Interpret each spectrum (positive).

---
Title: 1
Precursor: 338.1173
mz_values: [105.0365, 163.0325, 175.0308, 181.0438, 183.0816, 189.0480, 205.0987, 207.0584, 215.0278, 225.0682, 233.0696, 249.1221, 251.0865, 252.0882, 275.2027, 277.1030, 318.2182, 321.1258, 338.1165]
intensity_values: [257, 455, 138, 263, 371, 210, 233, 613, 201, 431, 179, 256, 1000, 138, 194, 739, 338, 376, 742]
Formula candidates: C15H20N3O4S+ 0.47. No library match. Eluted at 7.3 min.

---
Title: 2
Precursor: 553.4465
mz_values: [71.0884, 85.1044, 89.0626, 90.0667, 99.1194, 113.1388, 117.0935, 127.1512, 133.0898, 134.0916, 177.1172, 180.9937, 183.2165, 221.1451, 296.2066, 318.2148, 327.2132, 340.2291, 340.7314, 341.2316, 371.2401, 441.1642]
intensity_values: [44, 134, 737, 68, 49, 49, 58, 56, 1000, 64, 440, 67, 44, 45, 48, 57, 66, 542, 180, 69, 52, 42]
Best ion formula, uncertain: C28H61N2O8+. Another ion of the same compound would help confirm this. Much of the strong signal is not assigned to this ion. Eluted at 7.5 min.

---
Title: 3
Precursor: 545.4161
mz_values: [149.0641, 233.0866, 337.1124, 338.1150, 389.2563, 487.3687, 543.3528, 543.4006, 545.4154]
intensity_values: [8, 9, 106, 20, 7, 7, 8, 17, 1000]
Best ion formula, uncertain: C32H58NaO5+. Another ion of the same compound would help confirm this. Eluted at 7.7 min.

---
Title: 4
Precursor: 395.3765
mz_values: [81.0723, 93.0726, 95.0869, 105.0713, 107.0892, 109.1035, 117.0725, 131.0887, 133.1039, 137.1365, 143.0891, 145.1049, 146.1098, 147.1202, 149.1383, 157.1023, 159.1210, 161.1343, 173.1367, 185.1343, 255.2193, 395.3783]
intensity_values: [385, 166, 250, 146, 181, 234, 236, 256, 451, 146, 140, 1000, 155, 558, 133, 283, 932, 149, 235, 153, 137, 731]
Fragments with one fitting formula: 149.1383 C5H17N4O+, 95.0869 C7H11+. No confident formula. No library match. Eluted at 7.8 min.

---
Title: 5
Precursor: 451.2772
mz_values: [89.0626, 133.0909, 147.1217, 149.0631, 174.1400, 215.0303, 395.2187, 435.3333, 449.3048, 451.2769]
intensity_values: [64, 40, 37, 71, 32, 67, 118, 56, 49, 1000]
Best ion formula, uncertain: C27H40NaO4+. Another ion of the same compound would help confirm this. Eluted at 7.9 min.

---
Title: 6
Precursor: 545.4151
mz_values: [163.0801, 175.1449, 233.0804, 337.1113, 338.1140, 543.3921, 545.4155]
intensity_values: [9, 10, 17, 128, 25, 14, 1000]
Best ion formula, uncertain: C32H58NaO5+. Another ion of the same compound would help confirm this. Eluted at 7.9 min.

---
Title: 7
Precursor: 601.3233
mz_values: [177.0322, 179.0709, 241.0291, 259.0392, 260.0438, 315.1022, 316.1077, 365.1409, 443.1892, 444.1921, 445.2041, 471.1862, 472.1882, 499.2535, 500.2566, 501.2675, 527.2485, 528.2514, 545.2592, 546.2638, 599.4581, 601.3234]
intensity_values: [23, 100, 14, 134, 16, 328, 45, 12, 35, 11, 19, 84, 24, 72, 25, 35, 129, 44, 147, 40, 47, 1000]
Neutral losses: C4H8 to 545.2592. Formula candidates: C30H49O12+ 0.32. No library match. Eluted at 8.2 min.

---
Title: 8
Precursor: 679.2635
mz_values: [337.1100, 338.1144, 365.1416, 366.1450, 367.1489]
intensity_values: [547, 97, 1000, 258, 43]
Formula candidates: C33H43O15+ 0.22. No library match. Eluted at 8.5 min.

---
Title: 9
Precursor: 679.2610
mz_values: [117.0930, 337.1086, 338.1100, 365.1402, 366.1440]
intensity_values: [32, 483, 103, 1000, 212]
Formula candidates: C33H43O15+ 0.53. If right, neutral C33H42O15, [M+H]+. Assuming C33H43O15+: main product ions: 365.1402 C22H21O5+, 337.1086 C20H17O5+. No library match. Eluted at 9.0 min.

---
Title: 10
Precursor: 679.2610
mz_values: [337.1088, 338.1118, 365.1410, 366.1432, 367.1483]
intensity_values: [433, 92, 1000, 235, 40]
Formula candidates: C33H43O15+ 0.42. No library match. Eluted at 9.1 min.

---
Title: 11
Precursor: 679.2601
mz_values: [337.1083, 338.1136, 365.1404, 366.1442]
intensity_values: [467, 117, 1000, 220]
Formula candidates: C33H43O15+ 0.40. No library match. Eluted at 9.2 min.

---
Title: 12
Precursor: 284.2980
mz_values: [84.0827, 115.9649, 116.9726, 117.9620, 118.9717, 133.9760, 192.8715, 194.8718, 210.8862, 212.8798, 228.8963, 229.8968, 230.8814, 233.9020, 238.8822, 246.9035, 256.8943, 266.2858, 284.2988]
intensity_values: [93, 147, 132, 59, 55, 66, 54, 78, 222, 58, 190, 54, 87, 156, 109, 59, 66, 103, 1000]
Likely inorganic or metal-containing ion. Estimated probability 0.80. Eluted at 9.3 min.

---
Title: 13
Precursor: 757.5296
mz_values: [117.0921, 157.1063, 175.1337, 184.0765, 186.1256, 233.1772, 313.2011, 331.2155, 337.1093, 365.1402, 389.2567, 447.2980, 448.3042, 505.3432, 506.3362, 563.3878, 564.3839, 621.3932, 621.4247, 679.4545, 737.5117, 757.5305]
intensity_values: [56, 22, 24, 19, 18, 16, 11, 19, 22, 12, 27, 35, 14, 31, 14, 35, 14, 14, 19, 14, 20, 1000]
Best ion formula, uncertain: C42H75N2NaO6P+. Another ion of the same compound would help confirm this. Estimated probability 0.86. Eluted at 9.4 min.
Annotated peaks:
117.0921 C6H13O2+
175.1337 C9H19O3+
184.0765 C12H10NO+
186.1256 C11H17NNa+
757.5305 C42H75N2NaO6P+ precursor

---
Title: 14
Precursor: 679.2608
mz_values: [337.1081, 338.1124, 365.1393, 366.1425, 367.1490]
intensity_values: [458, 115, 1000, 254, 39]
Formula candidates: C33H43O15+ 0.32. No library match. Eluted at 9.6 min.

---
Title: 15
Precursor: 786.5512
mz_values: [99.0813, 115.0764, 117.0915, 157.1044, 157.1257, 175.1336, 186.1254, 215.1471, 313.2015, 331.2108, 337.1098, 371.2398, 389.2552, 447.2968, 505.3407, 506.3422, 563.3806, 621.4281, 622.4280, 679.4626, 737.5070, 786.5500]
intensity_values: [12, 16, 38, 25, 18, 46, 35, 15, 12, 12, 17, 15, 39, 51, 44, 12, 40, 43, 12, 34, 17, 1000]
Best ion formula, uncertain: C44H78NNaO7P+. Another ion of the same compound would help confirm this. Estimated probability 0.60. Eluted at 9.7 min.
Annotated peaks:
99.0813 C6H11O+
115.0764 C6H11O2+
117.0915 C6H13O2+
175.1336 C9H19O3+
186.1254 C11H17NNa+
786.5500 C44H78NNaO7P+ precursor

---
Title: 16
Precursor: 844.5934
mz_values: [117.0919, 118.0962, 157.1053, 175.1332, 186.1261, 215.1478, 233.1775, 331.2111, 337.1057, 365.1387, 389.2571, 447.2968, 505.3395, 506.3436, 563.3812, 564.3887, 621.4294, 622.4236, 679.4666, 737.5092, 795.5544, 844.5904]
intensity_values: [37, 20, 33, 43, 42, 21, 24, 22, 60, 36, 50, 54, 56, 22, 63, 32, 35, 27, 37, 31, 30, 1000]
Fragments with one fitting formula: 118.0962 C4H12N3O+. No confident formula. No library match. Eluted at 10.0 min.

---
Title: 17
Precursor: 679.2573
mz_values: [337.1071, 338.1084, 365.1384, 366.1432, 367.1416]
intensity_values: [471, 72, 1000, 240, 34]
Formula candidates: C33H43O15+ 0.30; C31H44NaO15+ 0.09. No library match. Eluted at 10.2 min.

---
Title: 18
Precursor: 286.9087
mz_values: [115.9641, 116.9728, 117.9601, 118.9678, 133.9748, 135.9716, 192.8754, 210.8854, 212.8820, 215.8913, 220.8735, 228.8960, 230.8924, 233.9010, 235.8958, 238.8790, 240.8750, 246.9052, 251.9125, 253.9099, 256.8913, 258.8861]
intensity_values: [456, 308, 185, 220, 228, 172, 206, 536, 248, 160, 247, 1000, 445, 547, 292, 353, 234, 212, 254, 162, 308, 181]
Likely inorganic or metal-containing ion. Estimated probability 0.80. Eluted at 10.4 min.

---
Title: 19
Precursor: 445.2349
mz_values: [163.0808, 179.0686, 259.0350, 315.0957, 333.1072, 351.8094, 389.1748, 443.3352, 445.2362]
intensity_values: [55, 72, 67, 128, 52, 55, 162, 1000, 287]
Best ion formula, uncertain: C20H39NaO7P+. Much of the strong signal is not assigned to this ion. Eluted at 10.6 min.

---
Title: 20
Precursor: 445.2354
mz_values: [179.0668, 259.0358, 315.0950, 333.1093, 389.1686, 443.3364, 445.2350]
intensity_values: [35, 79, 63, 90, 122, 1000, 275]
Best ion formula, uncertain: C20H39NaO7P+. Much of the strong signal is not assigned to this ion. Eluted at 10.6 min.

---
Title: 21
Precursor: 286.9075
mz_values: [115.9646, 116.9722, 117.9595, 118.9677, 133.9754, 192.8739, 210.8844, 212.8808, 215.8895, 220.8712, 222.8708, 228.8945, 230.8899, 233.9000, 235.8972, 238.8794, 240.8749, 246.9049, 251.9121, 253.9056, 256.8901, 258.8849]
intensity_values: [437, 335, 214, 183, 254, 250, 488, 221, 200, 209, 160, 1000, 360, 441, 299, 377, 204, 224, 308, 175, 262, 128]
Likely inorganic or metal-containing ion. Estimated probability 0.80. Eluted at 10.6 min.

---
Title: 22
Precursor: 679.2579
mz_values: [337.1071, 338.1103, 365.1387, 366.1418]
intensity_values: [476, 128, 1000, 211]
Formula candidates: C33H43O15+ 0.29; C40H39O10+ 0.16. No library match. Eluted at 10.7 min.

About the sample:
Species: Homo sapiens
Instrument: maXis
Preparation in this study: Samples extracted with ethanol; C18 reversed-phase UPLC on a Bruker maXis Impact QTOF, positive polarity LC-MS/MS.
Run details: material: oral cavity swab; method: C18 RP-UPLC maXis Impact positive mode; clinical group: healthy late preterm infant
